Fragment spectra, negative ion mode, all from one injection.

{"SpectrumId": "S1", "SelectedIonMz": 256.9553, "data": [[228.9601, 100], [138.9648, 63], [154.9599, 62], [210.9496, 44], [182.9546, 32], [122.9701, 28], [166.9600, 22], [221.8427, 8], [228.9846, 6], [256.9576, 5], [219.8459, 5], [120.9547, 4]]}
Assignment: Likely inorganic or metal-containing ion. Retention 720 s. Energy setting: 57.

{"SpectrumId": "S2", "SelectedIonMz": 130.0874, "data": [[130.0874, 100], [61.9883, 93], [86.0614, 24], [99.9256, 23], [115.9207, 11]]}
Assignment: Ion formula C6H12NO2-; adduct and structure open. This scan alone may not settle the call. Much of the strong signal is not assigned to this ion. The spectrum may be mixed. Retention 720 s. Energy setting: 57.

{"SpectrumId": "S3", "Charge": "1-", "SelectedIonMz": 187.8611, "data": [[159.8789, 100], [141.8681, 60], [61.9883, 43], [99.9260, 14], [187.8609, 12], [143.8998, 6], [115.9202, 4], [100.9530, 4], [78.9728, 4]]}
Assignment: Likely inorganic or metal-containing ion. Retention 720 s. Energy setting: 57.

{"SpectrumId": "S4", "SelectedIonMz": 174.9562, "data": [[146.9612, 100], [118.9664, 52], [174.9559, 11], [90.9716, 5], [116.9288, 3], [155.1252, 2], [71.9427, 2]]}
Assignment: Reads as calcium adduct ion (CaC3H3O6-). Retention 722 s. Energy setting: 57.

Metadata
Species named by the depositors: Eggerthella lenta
Acquired on: Thermo Q Exactive HF hybrid Orbitrap
Sample metadata: material: Bacterial culture supernatant; arg group: HR; sample: HR_c_TP3i_3; time: 44; chromatography: HILIC; ACQUITY UPLC BEH Amide (150 x 2.1mm,1.7um); strain: c
Project: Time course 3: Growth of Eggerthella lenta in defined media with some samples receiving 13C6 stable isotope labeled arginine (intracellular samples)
